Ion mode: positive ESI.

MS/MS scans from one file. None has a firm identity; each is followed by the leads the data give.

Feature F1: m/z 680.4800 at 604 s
663.4537|100 [C42H64O4P+ (NH3 lost)]
327.0781|93 [C18H16O4P+]
607.3911|76 [C38H56O4P+ (C4H11N lost)]
ID: [M+NH4]+ of C42H63O4P; best candidate, uncertain: Tris(2,4-di-tert-butylphenyl)phosphate, CC(C)(C)c1ccc(OP(=O)(Oc2ccc(C(C)(C)C)cc2C(C)(C)C)Oc2ccc(C(C)(C)C)cc2C(C)(C)C)c(C(C)(C)C)c1.
Ranked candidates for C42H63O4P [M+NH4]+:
  Tris(2,4-di-tert-butylphenyl)phosphate, CC(C)(C)c1ccc(OP(=O)(Oc2ccc(C(C)(C)C)cc2C(C)(C)C)Oc2ccc(C(C)(C)C)cc2C(C)(C)C)c(C(C)(C)C)c1 (0.52)
  something else (0.48)

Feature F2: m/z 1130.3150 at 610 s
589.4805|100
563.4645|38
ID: Likely siloxane background ion. A better scan would help confirm this.

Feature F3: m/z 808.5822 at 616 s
808.5823|100 [C44H84NNaO8P+ (precursor)]
749.5089|62 [C41H75NaO8P+ (C3H9N lost)]
625.5168|38
86.0964|30 [C5H12N+]
146.9819|29 [C2H5NaO4P+]
ID: Likely the lipid PC 36:2 (C44H84NO8P, [M+Na]+).

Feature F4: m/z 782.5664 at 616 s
630.4103|100 [C31H62NNaO8P+]
631.4138|33
782.5666|10 [C42H82NNaO8P+ (precursor)]
632.4167|7
ID: A weak lead: PE 37:1, C42H82NO8P, [M+Na]+.

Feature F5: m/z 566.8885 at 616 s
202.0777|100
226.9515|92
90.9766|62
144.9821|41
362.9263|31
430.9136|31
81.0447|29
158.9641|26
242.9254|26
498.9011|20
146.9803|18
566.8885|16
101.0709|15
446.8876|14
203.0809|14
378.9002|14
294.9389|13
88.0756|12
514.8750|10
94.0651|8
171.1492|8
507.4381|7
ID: Likely inorganic or metal-containing ion.

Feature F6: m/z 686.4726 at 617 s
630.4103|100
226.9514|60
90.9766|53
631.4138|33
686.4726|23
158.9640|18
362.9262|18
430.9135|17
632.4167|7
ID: Composition C35H70NNaO8P+; not identified further. A better scan would help confirm this. Some main peaks are unassigned, so the spectrum may be mixed.

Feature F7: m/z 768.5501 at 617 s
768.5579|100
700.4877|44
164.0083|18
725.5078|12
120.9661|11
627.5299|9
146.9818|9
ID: Mass differences fit C5H8 to 700.4877, C2H8NO4P to 627.5299.

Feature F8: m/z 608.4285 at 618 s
467.4094|100 [C29H55O4+]
95.0855|14 [C7H11+]
71.0855|12 [C5H11+]
ID: Composition C31H63NO8P+; not identified further. Likely class: Glycerophospholipids.

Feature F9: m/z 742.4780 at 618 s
608.4284|100
690.5065|58 [C37H73NO8P+ (CHK lost)]
609.4318|35
691.5099|25
742.4780|19 [C38H74KNO8P+ (precursor)]
716.4622|10 [C36H72KNO8P+ (C2H2 lost)]
610.4344|8
717.4650|3
ID: Likely the lipid PC 30:1 (C38H74NO8P, [M+K]+). Another ion of the same compound would help confirm this.

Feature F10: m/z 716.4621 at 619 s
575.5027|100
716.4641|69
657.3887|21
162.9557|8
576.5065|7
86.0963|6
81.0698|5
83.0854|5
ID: Mass differences fit C3H9N to 657.3887. Small ions: 86.0963 C5H12N+, 83.0854 C6H11+, 81.0698 C6H9+.

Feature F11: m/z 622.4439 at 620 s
184.0733|100 [C5H15NO4P+]
86.0964|35 [C5H12N+]
124.9998|25 [C2H6O4P+]
ID: Composition C32H65NO8P+; not identified further. Likely class: Glycerophospholipids.

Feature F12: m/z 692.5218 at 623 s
551.5023|100 [C35H67O4+]
692.5211|33 [C37H75NO8P+ (precursor)]
523.4713|23 [C33H63O4+]
ID: Tentative composition C37H75NO8P+. A better scan would help confirm this.
